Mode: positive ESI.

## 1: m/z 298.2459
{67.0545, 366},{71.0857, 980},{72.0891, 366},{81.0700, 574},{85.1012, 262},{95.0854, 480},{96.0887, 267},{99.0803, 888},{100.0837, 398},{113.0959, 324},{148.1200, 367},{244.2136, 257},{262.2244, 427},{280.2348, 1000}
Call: Ion formula C18H33O3+; adduct and structure open. What was isolated is the M+1 isotope of that ion. Eluted at 334 s.

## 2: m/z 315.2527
{67.0545, 512} "C5H7+",{69.0701, 452} "C5H9+",{71.0858, 514} "C5H11+",{81.0700, 1000} "C6H9+",{95.0854, 926} "C7H11+",{99.0803, 566} "C6H11O+",{109.1011, 484} "C8H13+",{113.0960, 394} "C7H13O+",{121.0647, 849} "C8H9O+",{121.1009, 405},{147.1168, 366} "C11H15+",{163.1479, 376} "C12H19+",{279.2315, 654} "C18H31O2+ loss of 2 H2O",{283.0961, 592}
Call: C18H35O4+; most likely C18H34O4 as [M+H]+. No structure assigned. Eluted at 335 s.

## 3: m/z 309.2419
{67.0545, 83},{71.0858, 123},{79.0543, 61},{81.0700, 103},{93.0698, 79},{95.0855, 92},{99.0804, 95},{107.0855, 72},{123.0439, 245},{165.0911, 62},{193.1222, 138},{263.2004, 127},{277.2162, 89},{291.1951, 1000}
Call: Ion formula C19H33O3+; adduct and structure open. Eluted at 335 s.

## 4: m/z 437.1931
{56.0500, 166},{67.0546, 91} "C5H7+",{69.0702, 96} "C5H9+",{81.0700, 135} "C6H9+",{93.0699, 91} "C7H9+",{95.0855, 122} "C7H11+",{101.0710, 95},{109.1011, 119} "C8H13+",{115.0865, 149},{143.0814, 103},{144.0656, 146},{161.0920, 441},{277.2167, 157},{437.1937, 1000} "C24H30NaO6+ (precursor)"
Call: Tentative composition C24H30NaO6+. This ion alone may not settle the call. Eluted at 337 s.

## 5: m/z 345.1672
{67.0544, 34} "C5H7+",{81.0700, 48} "C6H9+",{93.0699, 46} "C7H9+",{95.0854, 54} "C7H11+",{107.0854, 48} "C8H11+",{109.1015, 41} "C8H13+",{121.1009, 39},{133.1009, 35},{147.1169, 33} "C11H15+",{153.0909, 103} "C9H13O2+",{193.1220, 104} "C12H17O2+",{313.1068, 136},{327.1961, 44},{345.1674, 1000} "C18H26NaO5+ (precursor)"
Call: Tentative composition C18H26NaO5+. This scan alone may not settle the call. Eluted at 337 s.

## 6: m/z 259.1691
{71.0858, 428} "C5H11+",{105.0698, 719} "C8H9+",{131.0854, 329} "C10H11+",{133.1010, 320},{143.0854, 390} "C11H11+",{145.1010, 411} "C11H13+",{147.1166, 526} "C11H15+",{159.1167, 294} "C12H15+",{161.1324, 701} "C12H17+ loss of C5H6O2",{171.1167, 307} "C13H15+ loss of C4H8O2",{173.1324, 390} "C13H17+ loss of C4H6O2",{185.1323, 352} "C14H17+ loss of C3H6O2",{241.1949, 732},{259.1693, 1000} "C17H23O2+ (precursor)"
Call: Ion formula C17H23O2+; adduct and structure open. Eluted at 341 s.

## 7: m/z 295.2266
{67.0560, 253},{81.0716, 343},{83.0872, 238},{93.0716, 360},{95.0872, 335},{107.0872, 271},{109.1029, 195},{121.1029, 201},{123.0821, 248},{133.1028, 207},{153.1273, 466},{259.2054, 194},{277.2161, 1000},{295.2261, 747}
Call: Ion formula C18H31O3+; adduct and structure open. This scan alone may not settle the call. Some main peaks are unassigned, so the spectrum may be mixed. Eluted at 343 s.

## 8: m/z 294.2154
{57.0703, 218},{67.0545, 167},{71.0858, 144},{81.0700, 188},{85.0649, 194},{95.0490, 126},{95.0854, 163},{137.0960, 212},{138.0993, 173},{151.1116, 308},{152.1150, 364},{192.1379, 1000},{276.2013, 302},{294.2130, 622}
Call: Tentative composition C18H29O3+. What was isolated is the M+1 isotope of that ion. Eluted at 345 s.

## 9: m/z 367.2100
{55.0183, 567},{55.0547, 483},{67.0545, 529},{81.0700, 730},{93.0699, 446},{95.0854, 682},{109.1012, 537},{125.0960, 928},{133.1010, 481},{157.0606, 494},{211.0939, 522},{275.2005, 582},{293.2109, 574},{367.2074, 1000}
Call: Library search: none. No formula scored well. By mass alone: 157.0606 C6H9N2O3+, 125.0960 C8H13O+, 109.1012 C8H13+, 95.0854 C7H11+, 93.0699 C7H9+, 81.0700 C6H9+, 67.0545 C5H7+, 55.0547 C4H7+, 55.0183 C3H3O+. Eluted at 346 s.

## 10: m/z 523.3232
{55.0547, 73} "C4H7+",{67.0546, 88} "C5H7+",{81.0699, 109} "C6H9+",{83.0858, 67} "C6H11+",{93.0699, 84} "C7H9+",{95.0854, 81} "C7H11+",{97.1011, 132} "C7H13+",{109.1011, 64} "C8H13+",{125.0959, 105} "C8H13O+",{195.0991, 264} "C9H16NaO3+",{211.0938, 692} "C9H16NaO4+",{317.2114, 66},{335.2190, 854} "C18H32NaO4+",{523.3221, 1000} "C27H48NaO8+ (precursor)"
Call: C27H48NaO8+; most likely C27H48O8 as [M+Na]+. No structure assigned. Eluted at 350 s.

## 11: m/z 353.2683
{67.0545, 644} "C5H7+",{81.0699, 930} "C6H9+",{93.0698, 585} "C7H9+",{95.0854, 948} "C7H11+",{107.0854, 479} "C8H11+",{109.1011, 451} "C8H13+",{121.1010, 515},{131.0854, 306} "C10H11+",{135.1166, 449},{149.1324, 419} "C11H17+",{163.1479, 294} "C12H19+",{173.1323, 335} "C13H17+",{243.2105, 466} "C18H27+",{261.2210, 1000} "C18H29O+ loss of C3H8O3"
Call: A weak lead: MG 18:3, C21H36O4, [M+H]+. Eluted at 351 s.

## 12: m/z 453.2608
{57.0703, 216} "C4H9+",{69.0701, 148} "C5H9+",{71.0858, 164} "C5H11+",{81.0699, 190} "C6H9+",{83.0856, 113} "C6H11+",{85.1012, 111} "C6H13+",{95.0854, 237} "C7H11+",{97.1011, 95} "C7H13+",{98.9840, 196} "H4O4P+",{109.1011, 132} "C8H13+",{123.1166, 83} "C9H15+",{155.0102, 609} "C3H8O5P+",{299.2578, 1000} "C18H35O3+",{435.2499, 77} "C21H40O7P+ loss of H2O"
Call: Tentative composition C21H42O8P+. Class: Glycerophospholipids. Eluted at 352 s.

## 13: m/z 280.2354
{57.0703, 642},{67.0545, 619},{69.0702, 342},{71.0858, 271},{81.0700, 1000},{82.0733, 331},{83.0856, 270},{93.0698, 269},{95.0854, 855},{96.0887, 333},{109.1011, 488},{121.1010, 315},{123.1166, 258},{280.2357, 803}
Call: Ion formula C18H31O2+; adduct and structure open. Class: Fatty Acyls. What was isolated is the M+1 isotope of that ion. Eluted at 355 s.

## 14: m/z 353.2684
{67.0545, 583} "C5H7+",{79.0543, 254} "C6H7+",{81.0699, 714} "C6H9+",{82.0733, 280},{93.0698, 477} "C7H9+",{95.0854, 627} "C7H11+",{96.0887, 292},{107.0854, 358} "C8H11+",{109.1010, 286} "C8H13+",{121.1010, 329},{135.1166, 268},{136.1201, 235},{244.2138, 412},{262.2245, 1000}
Call: Ion formula C21H37O4+; adduct and structure open. Eluted at 355 s.

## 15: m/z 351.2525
{67.0546, 224} "C5H7+",{79.0544, 155} "C6H7+",{81.0700, 287} "C6H9+",{93.0699, 236} "C7H9+",{95.0855, 225} "C7H11+",{107.0854, 171} "C8H11+",{109.1011, 151} "C8H13+",{119.0856, 146} "C9H11+",{121.1011, 165},{133.1012, 145},{135.1169, 150},{221.1149, 256},{277.2163, 179} "C18H29O2+ loss of C3H6O2",{351.2516, 1000} "C21H35O4+ (precursor)"
Call: C21H35O4+; most likely C21H34O4 as [M+H]+. No structure assigned. Eluted at 357 s.

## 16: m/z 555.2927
{57.0704, 168} "C4H9+",{69.0702, 46} "C5H9+",{71.0858, 152} "C5H11+",{81.0700, 95} "C6H9+",{83.0856, 88} "C6H11+",{85.1012, 107} "C6H13+",{95.0855, 161} "C7H11+",{97.1012, 54} "C7H13+",{98.9841, 244} "H4O4P+",{109.0284, 50} "C6H5O2+",{109.1012, 96} "C8H13+",{155.0103, 1000} "C3H8O5P+",{239.2370, 66} "C16H31O+",{313.2736, 566} "C19H37O3+"
Call: Probably LPI 16:0, C25H49O12P, as [M+H-H2O]+. Eluted at 358 s.

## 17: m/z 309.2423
{67.0546, 448} "C5H7+",{69.0702, 342} "C5H9+",{71.0858, 297} "C5H11+",{81.0700, 523} "C6H9+",{83.0857, 306} "C6H11+",{93.0699, 401} "C7H9+",{95.0855, 456} "C7H11+",{97.1012, 276} "C7H13+",{107.0855, 418} "C8H11+",{109.1012, 408} "C8H13+",{165.0910, 580} "C10H13O2+",{193.1223, 1000} "C12H17O2+",{277.2160, 260} "C18H29O2+ loss of CH4O",{291.1952, 831}
Call: A weak lead: FA 19:3;O, C19H32O3, [M+H]+. Eluted at 358 s.

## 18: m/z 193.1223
{67.0546, 61} "C5H7+",{81.0336, 78} "C5H5O+",{81.0700, 85} "C6H9+",{91.0542, 59} "C7H7+",{93.0699, 69} "C7H9+",{95.0855, 119} "C7H11+ loss of C5H6O2",{105.0699, 67} "C8H9+ loss of C4H8O2",{109.1012, 60} "C8H13+ loss of C4H4O2",{119.0855, 80} "C9H11+ loss of C3H6O2",{123.0440, 101} "C7H7O2+ loss of C5H10",{133.1012, 130},{147.1168, 61} "C11H15+ loss of CH2O2",{175.1481, 142},{193.1223, 1000} "C12H17O2+ (precursor)"
Call: Ion formula C12H17O2+; adduct and structure open. Eluted at 359 s.

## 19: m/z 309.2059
{67.0546, 291} "C5H7+",{71.0858, 406} "C5H11+",{81.0700, 354} "C6H9+",{93.0699, 280} "C7H9+",{95.0855, 299} "C7H11+",{99.0804, 368} "C6H11O+",{107.0855, 233} "C8H11+",{109.1012, 248} "C8H13+",{121.1012, 202},{167.1066, 316} "C10H15O2+",{193.1223, 570} "C12H17O2+",{277.2163, 263},{291.1952, 1000} "C18H27O3+ loss of H2O",{309.2056, 296} "C18H29O4+ (precursor)"
Call: A weak lead: FA 18:4;O2, C18H28O4, [M+H]+. Eluted at 361 s.

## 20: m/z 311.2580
{55.0547, 333} "C4H7+",{57.0703, 386} "C4H9+",{67.0546, 696} "C5H7+",{69.0702, 500} "C5H9+",{81.0701, 893} "C6H9+",{83.0857, 472} "C6H11+",{93.0699, 519} "C7H9+",{95.0855, 960} "C7H11+",{107.0855, 431} "C8H11+",{109.1012, 533} "C8H13+",{121.1012, 520},{135.1168, 385},{279.2319, 478} "C18H31O2+ loss of CH4O",{293.2107, 1000}
Call: Ion formula C19H35O3+; adduct and structure open. Eluted at 361 s.

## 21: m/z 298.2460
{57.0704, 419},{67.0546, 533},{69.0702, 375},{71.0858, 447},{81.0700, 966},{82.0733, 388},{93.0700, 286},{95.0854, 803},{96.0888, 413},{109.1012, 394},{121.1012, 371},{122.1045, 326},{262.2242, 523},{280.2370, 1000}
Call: Ion formula C18H33O3+; adduct and structure open. What was isolated is the M+1 isotope of that ion. Eluted at 361 s.

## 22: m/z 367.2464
{67.0546, 65} "C5H7+",{81.0700, 112} "C6H9+",{93.0699, 64} "C7H9+",{95.0855, 112} "C7H11+",{107.0856, 73} "C8H11+",{109.1010, 91} "C8H13+",{121.1013, 64},{143.0814, 107},{147.1168, 93} "C11H15+",{161.1321, 66} "C12H17+",{211.0941, 146},{275.2007, 69} "C18H27O2+ loss of C3H8O3",{349.2343, 103},{367.2461, 1000} "C21H35O5+ (precursor)"
Call: Tentative composition C21H35O5+. This ion alone may not settle the call. Eluted at 362 s.

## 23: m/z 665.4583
{67.0544, 92} "C5H7+",{81.0700, 118} "C6H9+",{83.0854, 110} "C6H11+",{95.0853, 165} "C7H11+",{97.1010, 130} "C7H13+",{107.0856, 113} "C8H11+",{151.1115, 155} "C10H15O+",{155.0109, 193},{293.2119, 254} "C18H29O3+",{335.2191, 377} "C18H32NaO4+",{339.2892, 626} "C21H39O3+",{353.2300, 1000} "C18H34NaO5+",{355.1855, 640},{665.4614, 754} "C36H66NaO9+ (precursor)"
Call: Tentative composition C36H66NaO9+. This scan alone may not settle the call. Eluted at 367 s.

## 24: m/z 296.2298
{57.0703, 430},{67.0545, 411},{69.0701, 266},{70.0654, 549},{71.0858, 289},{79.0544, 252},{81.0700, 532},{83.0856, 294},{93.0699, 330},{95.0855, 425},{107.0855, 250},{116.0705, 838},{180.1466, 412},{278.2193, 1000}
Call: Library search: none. No formula scored well. Neutral losses: H2O to 278.2193. By mass alone: 116.0705 C5H10NO2+, 95.0855 C7H11+, 93.0699 C7H9+, 83.0856 C6H11+, 81.0700 C6H9+, 79.0544 C6H7+, 71.0858 C5H11+, 70.0654 C4H8N+, 69.0701 C5H9+, 67.0545 C5H7+, 57.0703 C4H9+. Eluted at 368 s.

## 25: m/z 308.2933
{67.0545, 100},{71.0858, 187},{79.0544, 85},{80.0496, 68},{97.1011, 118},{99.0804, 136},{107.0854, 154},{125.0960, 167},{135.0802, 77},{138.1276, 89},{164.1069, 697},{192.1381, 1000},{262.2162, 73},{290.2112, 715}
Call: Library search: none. No formula scored well. By mass alone: 138.1276 C9H16N+, 125.0960 C8H13O+, 107.0854 C8H11+, 99.0804 C6H11O+, 97.1011 C7H13+, 80.0496 C5H6N+, 79.0544 C6H7+, 71.0858 C5H11+, 67.0545 C5H7+. Eluted at 368 s.

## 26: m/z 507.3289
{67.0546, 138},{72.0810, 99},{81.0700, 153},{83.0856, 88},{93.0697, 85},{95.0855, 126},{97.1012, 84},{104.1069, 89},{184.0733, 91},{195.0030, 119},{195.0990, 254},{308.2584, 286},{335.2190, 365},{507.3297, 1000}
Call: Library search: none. No formula scored well. By mass alone: 104.1069 C5H14NO+, 97.1012 C7H13+, 95.0855 C7H11+, 93.0697 C7H9+, 83.0856 C6H11+, 81.0700 C6H9+, 72.0810 C4H10N+, 67.0546 C5H7+. Eluted at 369 s.

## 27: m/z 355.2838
{67.0545, 542} "C5H7+",{69.0702, 506} "C5H9+",{81.0700, 1000} "C6H9+",{83.0856, 433} "C6H11+",{93.0699, 332} "C7H9+",{95.0855, 981} "C7H11+",{97.1012, 429} "C7H13+",{107.0854, 381} "C8H11+",{109.1012, 681} "C8H13+",{121.1011, 472},{123.1167, 339} "C9H15+",{135.1167, 356},{245.2262, 470} "C18H29+",{263.2367, 525} "C18H31O+ loss of C3H8O3"
Call: C21H39O4+; most likely C21H38O4 as [M+H]+. No structure assigned. Eluted at 372 s.

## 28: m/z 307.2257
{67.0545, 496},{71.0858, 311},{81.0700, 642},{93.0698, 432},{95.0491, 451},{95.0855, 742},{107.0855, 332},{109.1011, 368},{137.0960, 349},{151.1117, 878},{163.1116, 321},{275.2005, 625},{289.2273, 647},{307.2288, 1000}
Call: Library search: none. No formula scored well. Neutral losses: CH4O to 275.2005. By mass alone: 163.1116 C11H15O+, 151.1117 C10H15O+, 137.0960 C9H13O+, 109.1011 C8H13+, 107.0855 C8H11+, 95.0855 C7H11+, 95.0491 C6H7O+, 93.0698 C7H9+, 81.0700 C6H9+, 71.0858 C5H11+, 67.0545 C5H7+. Eluted at 372 s.

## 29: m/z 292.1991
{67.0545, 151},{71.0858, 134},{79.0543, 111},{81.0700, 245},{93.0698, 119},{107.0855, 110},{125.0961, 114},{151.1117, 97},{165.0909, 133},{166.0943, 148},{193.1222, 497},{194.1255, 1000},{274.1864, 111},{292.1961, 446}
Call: Tentative composition C18H27O3+. What was isolated is the M+1 isotope of that ion. Eluted at 373 s.

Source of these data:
Source given for the study: environmental samples
Instrument: Q Exactive
Method: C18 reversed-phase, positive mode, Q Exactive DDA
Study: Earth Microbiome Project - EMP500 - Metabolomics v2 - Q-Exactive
